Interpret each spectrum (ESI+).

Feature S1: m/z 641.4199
55.054; I=9 (C4H7+)
57.069; I=15 (C4H9+)
67.053; I=13 (C5H7+)
71.086; I=11 (C5H11+)
74.060; I=12
83.084; I=16
85.101; I=18 (C6H13+)
93.071; I=9
107.084; I=9 (C8H11+)
109.100; I=100 (C8H13+)
110.103; I=22
119.083; I=13
133.100; I=8
143.084; I=9 (C11H11+)
145.101; I=15 (C11H13+)
147.080; I=25 (C10H11O+)
157.099; I=9
199.146; I=18
Result: Tentatively Fucoxanthin, CC(=O)OC1CC(C)(C)C(=C=CC(C)=CC=CC(C)=CC=CC=C(C)C=CC=C(C)C(=O)CC23OC2(C)CC(O)CC3(C)C)C(C)(O)C1 (C42H58O6, [M+H-H2O]+). tR 498 s.
Chance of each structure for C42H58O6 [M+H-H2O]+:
  57% Fucoxanthin, CC(=O)OC1CC(C)(C)C(=C=CC(C)=CC=CC(C)=CC=CC=C(C)C=CC=C(C)C(=O)CC23OC2(C)CC(O)CC3(C)C)C(C)(O)C1
  43% something else

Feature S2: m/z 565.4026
55.054; I=62 (C4H7+)
67.053; I=30 (C5H7+)
69.070; I=32 (C5H9+)
79.054; I=26 (C6H7+)
81.069; I=74 (C6H9+)
91.054; I=100 (C7H7+)
95.085; I=44 (C7H11+)
105.069; I=49 (C8H9+)
107.086; I=37 (C8H11+)
119.085; I=31 (C9H11+)
128.060; I=30
131.084; I=36
133.099; I=28
142.078; I=28 (C11H10+•)
145.101; I=34 (C11H13+)
153.070; I=24 (C12H9+)
157.100; I=32 (C12H13+)
170.109; I=26
Result: Best ion formula, uncertain: C40H53O2+. tR 499 s.
Chance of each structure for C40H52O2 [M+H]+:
  25% Canthaxanthin (Euglenanone), CC(C=CC=C(C)C=CC1=C(C)C(=O)CCC1(C)C)=CC=CC=C(C)C=CC=C(C)C=CC1=C(C)C(=O)CCC1(C)C
  4% CC(C=CC=C(C)C=CC1=C(C)C(=O)C(O)=CC1(C)C)=CC=CC=C(C)C=CC=C(C)C=CC1C(C)=CCCC1(C)C
  4% CC(C=CC=C(C)C=CC1=C(C)C(=O)C(O)=CC1(C)C)=CC=CC=C(C)C=CC=C(C)C=CC1=C(C)CCCC1(C)C
  67% something else

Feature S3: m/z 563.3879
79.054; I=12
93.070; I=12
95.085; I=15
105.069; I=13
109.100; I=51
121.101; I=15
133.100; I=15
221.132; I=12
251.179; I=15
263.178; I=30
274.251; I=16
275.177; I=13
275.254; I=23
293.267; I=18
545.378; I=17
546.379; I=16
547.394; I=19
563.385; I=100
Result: By mass alone: 133.100 C10H13+, 121.101 C9H13+, 109.100 C8H13+, 105.069 C8H9+, 95.085 C7H11+, 93.070 C7H9+, 79.054 C6H7+. tR 486 s.

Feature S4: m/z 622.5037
55.054; I=4
57.070; I=8 (C4H9+)
81.069; I=4
123.117; I=5 (C9H15+)
284.238; I=4
314.304; I=8 (C19H40NO2+)
350.232; I=100 (C20H32NO4+)
351.236; I=25
352.244; I=4
382.256; I=6 (C21H36NO5+)
572.466; I=27 (C36H62NO4+ loss of CH6O2)
573.471; I=13
574.476; I=4
588.499; I=5
590.476; I=61 (C36H64NO5+ loss of CH4O)
591.479; I=30
592.486; I=7
606.513; I=7
Result: Best ion formula, uncertain: C37H68NO6+. tR 531 s.

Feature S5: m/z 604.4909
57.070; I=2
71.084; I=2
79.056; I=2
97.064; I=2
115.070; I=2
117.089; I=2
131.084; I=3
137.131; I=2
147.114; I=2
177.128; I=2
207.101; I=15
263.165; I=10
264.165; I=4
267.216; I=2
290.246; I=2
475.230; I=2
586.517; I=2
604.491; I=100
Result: By mass alone: 131.084 C10H11+, 57.070 C4H9+. tR 496 s.

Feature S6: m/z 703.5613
114.054; I=6 (C5H8NO2+)
128.069; I=17 (C6H10NO2+)
131.082; I=22 (C5H11N2O2+)
145.099; I=3
287.234; I=3 (C20H31O+)
313.273; I=6 (C19H37O3+)
367.296; I=20 (C26H39O+)
368.298; I=6
381.309; I=19 (C22H41N2O3+)
382.313; I=7
385.305; I=6 (C21H41N2O4+)
399.319; I=18 (C22H43N2O4+)
400.322; I=5
417.330; I=3 (C22H45N2O5+)
671.533; I=4 (C41H71N2O5+ loss of CH4O)
685.552; I=9 (C42H73N2O5+ loss of H2O)
686.550; I=10
703.561; I=100 (C42H75N2O6+ (precursor))
Result: Best ion formula, uncertain: C42H75N2O6+. tR 460 s.

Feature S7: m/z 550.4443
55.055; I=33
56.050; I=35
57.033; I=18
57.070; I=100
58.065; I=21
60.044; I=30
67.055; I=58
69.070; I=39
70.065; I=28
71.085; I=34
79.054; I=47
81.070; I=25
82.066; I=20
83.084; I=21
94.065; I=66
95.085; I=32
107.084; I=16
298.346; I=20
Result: By mass alone: 95.085 C7H11+, 94.065 C6H8N+, 82.066 C5H8N+, 81.070 C6H9+, 79.054 C6H7+, 71.085 C5H11+, 70.065 C4H8N+, 69.070 C5H9+, 67.055 C5H7+, 60.044 C2H6NO+, 58.065 C3H8N+, 57.070 C4H9+, 57.033 C3H5O+, 56.050 C3H6N+, 55.055 C4H7+. Commonly read as 70.065 (proline immonium), though other structures fit. Ranked ion formulas (unconfirmed): C33H60NO5+ 0.44. tR 490 s.

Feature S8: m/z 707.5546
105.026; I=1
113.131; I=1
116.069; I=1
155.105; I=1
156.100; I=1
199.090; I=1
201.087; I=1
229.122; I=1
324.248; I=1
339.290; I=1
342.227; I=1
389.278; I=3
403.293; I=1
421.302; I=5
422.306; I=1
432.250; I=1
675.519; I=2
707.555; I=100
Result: No annotation. tR 452 s.

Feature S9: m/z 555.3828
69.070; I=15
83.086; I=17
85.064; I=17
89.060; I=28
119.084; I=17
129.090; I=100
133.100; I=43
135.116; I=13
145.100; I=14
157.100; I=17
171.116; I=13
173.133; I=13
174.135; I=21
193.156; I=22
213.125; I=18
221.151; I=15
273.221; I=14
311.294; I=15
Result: By mass alone: 173.133 C13H17+, 171.116 C13H15+, 157.100 C12H13+, 145.100 C11H13+, 135.116 C10H15+, 89.060 C4H9O2+, 83.086 C6H11+, 69.070 C5H9+. Commonly read as 89.060 (polyethylene glycol unit), though other structures fit. tR 502 s.

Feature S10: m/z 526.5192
55.055; I=7 (C4H7+)
56.049; I=10 (C3H6N+)
57.069; I=27 (C4H9+)
60.044; I=100 (C2H6NO+)
61.047; I=8
69.069; I=16 (C5H9+)
71.085; I=14 (C5H11+)
74.060; I=18 (C3H8NO+)
81.069; I=11 (C6H9+)
85.101; I=8 (C6H13+)
91.053; I=8 (C7H7+)
95.085; I=9 (C7H11+)
109.100; I=9 (C8H13+)
254.247; I=22 (C16H32NO+)
268.190; I=13
283.261; I=8 (C18H35O2+)
286.202; I=8
298.308; I=13 (C19H40NO+)
Result: Best ion formula, uncertain: C33H68NO3+. tR 481 s.

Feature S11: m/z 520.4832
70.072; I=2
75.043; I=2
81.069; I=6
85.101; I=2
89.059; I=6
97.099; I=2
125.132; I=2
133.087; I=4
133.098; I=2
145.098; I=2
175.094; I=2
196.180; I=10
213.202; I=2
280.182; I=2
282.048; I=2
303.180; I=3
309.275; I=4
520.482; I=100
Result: By mass alone: 125.132 C9H17+, 89.059 C4H9O2+, 85.101 C6H13+, 81.069 C6H9+, 75.043 C3H7O2+. Commonly read as 89.059 (polyethylene glycol unit), though other structures fit. tR 449 s.

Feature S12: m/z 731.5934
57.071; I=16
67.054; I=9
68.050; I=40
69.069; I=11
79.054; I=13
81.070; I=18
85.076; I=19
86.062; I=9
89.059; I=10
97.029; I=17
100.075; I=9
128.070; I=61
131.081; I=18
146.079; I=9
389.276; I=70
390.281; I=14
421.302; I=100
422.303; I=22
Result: By mass alone: 131.081 C5H11N2O2+, 97.029 C5H5O2+, 89.059 C4H9O2+, 85.076 C4H9N2+, 81.070 C6H9+, 79.054 C6H7+, 69.069 C5H9+, 68.050 C4H6N+, 67.054 C5H7+. Ranked ion formulas (unconfirmed): C44H79N2O6+ 0.19. tR 476 s.

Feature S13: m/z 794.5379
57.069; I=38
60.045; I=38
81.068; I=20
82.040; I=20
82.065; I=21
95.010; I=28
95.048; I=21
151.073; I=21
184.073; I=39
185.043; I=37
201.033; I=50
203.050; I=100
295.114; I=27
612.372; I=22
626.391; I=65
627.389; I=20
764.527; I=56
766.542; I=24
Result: Losses from the precursor: CO to 766.542, CH2O to 764.527. By mass alone: 82.065 C5H8N+, 60.045 C2H6NO+, 57.069 C4H9+. tR 464 s.

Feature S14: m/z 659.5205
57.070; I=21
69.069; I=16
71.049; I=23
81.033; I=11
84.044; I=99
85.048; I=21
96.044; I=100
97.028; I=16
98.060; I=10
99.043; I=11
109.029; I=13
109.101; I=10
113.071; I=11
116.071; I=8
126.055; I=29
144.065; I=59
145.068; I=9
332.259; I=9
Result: By mass alone: 144.065 C6H10NO3+, 126.055 C6H8NO2+, 113.071 C5H9N2O+, 109.101 C8H13+, 98.060 C5H8NO+, 97.028 C5H5O2+, 84.044 C4H6NO+, 81.033 C5H5O+, 69.069 C5H9+, 57.070 C4H9+. Commonly read as 84.044 (glutamate or glutamine fragment), though other structures fit. tR 438 s.

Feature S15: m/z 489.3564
57.070; I=13 (C4H9+)
79.054; I=18 (C6H7+)
81.069; I=24 (C6H9+)
83.085; I=16 (C6H11+)
85.029; I=16 (C4H5O2+)
95.084; I=14
109.065; I=100 (C7H9O+)
109.100; I=17 (C8H13+)
111.116; I=15 (C8H15+)
149.130; I=17
163.112; I=22 (C11H15O+)
169.085; I=20 (C9H13O3+)
259.154; I=18 (C13H23O5+)
265.251; I=19 (C18H33O+)
299.255; I=22 (C18H35O3+)
339.288; I=29 (C21H39O3+)
340.293; I=22
489.357; I=68 (C30H49O5+ (precursor))
Result: Best ion formula, uncertain: C30H49O5+. tR 491 s.

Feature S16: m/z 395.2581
57.034; I=18 (C3H5O+)
57.070; I=7 (C4H9+)
67.054; I=30 (C5H7+)
69.033; I=8 (C4H5O+)
81.071; I=15
83.083; I=10
93.069; I=39 (C7H9+)
100.075; I=10
105.069; I=14 (C8H9+)
107.086; I=25
109.100; I=100
110.103; I=15
119.085; I=46 (C9H11+)
120.087; I=10
123.079; I=10 (C8H11O+)
143.085; I=17 (C11H11+)
145.101; I=11 (C11H13+)
161.094; I=9
Result: Best ion formula, uncertain: C26H35O3+. tR 488 s.

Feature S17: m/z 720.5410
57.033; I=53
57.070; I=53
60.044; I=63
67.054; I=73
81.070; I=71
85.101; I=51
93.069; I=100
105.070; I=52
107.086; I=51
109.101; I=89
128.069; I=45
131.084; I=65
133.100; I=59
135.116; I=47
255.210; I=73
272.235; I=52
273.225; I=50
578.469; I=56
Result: Ranked ion formulas (unconfirmed): C42H74NO8+ 0.86. The first would be C42H73NO8 as [M+H]+. If C42H74NO8+: assigned ions: 272.235 C19H30N+, 255.210 C19H27+, 135.116 C10H15+, 133.100 C10H13+, 131.084 C10H11+, 128.069 C6H10NO2+, 109.101 C8H13+, 107.086 C8H11+, 105.070 C8H9+, 93.069 C7H9+, 85.101 C6H13+, 81.070 C6H9+, 67.054 C5H7+, 60.044 C2H6NO+, 57.070 C4H9+, 57.033 C3H5O+. tR 533 s.

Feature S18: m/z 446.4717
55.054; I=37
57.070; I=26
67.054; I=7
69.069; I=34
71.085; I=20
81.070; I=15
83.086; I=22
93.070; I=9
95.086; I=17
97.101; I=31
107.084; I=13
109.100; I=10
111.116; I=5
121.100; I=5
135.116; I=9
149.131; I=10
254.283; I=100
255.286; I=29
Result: Ranked ion formulas (unconfirmed): C31H60N+ 0.79. If C31H60N+: main product ions: 254.283 C17H36N+, 135.116 C10H15+, 121.100 C9H13+, 111.116 C8H15+, 109.100 C8H13+, 107.084 C8H11+, 97.101 C7H13+, 95.086 C7H11+, 93.070 C7H9+, 83.086 C6H11+, 81.070 C6H9+, 71.085 C5H11+, 69.069 C5H9+, 67.054 C5H7+, 57.070 C4H9+, 55.054 C4H7+. tR 441 s.

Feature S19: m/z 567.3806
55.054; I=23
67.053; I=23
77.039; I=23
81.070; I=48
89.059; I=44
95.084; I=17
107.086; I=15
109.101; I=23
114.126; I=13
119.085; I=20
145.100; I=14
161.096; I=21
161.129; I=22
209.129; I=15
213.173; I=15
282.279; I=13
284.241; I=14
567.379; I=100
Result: By mass alone: 145.100 C11H13+, 119.085 C9H11+, 114.126 C7H16N+, 109.101 C8H13+, 107.086 C8H11+, 89.059 C4H9O2+, 81.070 C6H9+, 67.053 C5H7+, 55.054 C4H7+. Commonly read as 89.059 (polyethylene glycol unit), though other structures fit. tR 475 s.

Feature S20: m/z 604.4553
55.055; I=24
67.053; I=30 (C5H7+)
69.070; I=15 (C5H9+)
81.070; I=8 (C6H9+)
82.065; I=20 (C5H8N+)
86.060; I=9 (C4H8NO+)
87.044; I=52 (C4H7O2+)
91.052; I=11
121.064; I=42 (C8H9O+)
122.067; I=16
135.077; I=8 (C7H12NaO+)
161.096; I=32 (C11H13O+)
163.074; I=21 (C10H11O2+)
177.126; I=100 (C12H17O+)
178.129; I=16
193.167; I=9
219.136; I=9 (C12H20NaO2+)
604.457; I=9 (C34H63NNaO6+ (precursor))
Result: Best ion formula, uncertain: C34H63NNaO6+. This ion alone may not settle the call. tR 451 s.

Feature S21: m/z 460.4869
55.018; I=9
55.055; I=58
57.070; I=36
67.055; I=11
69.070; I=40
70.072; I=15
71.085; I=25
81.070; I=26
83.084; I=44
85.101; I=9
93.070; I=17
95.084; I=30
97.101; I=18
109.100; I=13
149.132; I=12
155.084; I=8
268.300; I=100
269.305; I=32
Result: By mass alone: 155.084 C12H11+, 149.132 C11H17+, 109.100 C8H13+, 97.101 C7H13+, 95.084 C7H11+, 93.070 C7H9+, 85.101 C6H13+, 81.070 C6H9+, 71.085 C5H11+, 69.070 C5H9+, 57.070 C4H9+, 55.055 C4H7+, 55.018 C3H3O+. tR 462 s.

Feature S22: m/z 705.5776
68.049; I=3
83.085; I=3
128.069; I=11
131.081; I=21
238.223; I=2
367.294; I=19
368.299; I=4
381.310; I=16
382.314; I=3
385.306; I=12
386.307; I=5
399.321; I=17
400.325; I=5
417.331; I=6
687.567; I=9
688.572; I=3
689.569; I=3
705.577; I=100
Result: By mass alone: 131.081 C5H11N2O2+, 83.085 C6H11+, 68.049 C4H6N+. tR 470 s.

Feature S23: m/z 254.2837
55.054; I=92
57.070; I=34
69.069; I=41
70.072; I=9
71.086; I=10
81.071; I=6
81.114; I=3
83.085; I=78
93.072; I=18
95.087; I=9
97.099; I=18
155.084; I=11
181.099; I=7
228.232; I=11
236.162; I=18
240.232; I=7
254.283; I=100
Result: Ranked ion formulas (unconfirmed): C17H36N+ 0.68. The first would be C17H35N as [M+H]+. If C17H36N+: fragment formulas: 83.085 C6H11+, 81.071 C6H9+, 71.086 C5H11+, 69.069 C5H9+, 57.070 C4H9+, 55.054 C4H7+. tR 442 s.

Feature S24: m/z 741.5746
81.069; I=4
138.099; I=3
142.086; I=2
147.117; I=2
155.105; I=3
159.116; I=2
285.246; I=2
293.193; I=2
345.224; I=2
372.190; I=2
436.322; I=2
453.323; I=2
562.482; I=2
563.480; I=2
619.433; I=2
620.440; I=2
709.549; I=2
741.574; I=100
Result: By mass alone: 159.116 C12H15+, 142.086 C7H12NO2+, 81.069 C6H9+. tR 484 s.

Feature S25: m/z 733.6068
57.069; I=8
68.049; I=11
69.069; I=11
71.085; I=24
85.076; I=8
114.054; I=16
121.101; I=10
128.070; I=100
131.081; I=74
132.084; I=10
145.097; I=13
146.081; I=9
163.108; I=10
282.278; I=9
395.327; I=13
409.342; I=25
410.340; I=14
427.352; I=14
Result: By mass alone: 146.081 C6H12NO3+, 131.081 C5H11N2O2+, 121.101 C9H13+, 114.054 C5H8NO2+, 85.076 C4H9N2+, 71.085 C5H11+, 69.069 C5H9+, 68.049 C4H6N+. tR 505 s.

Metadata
Organism or sample type: Tunicata
Acquired on: 6545 Q-TOF LC/MS
Preparation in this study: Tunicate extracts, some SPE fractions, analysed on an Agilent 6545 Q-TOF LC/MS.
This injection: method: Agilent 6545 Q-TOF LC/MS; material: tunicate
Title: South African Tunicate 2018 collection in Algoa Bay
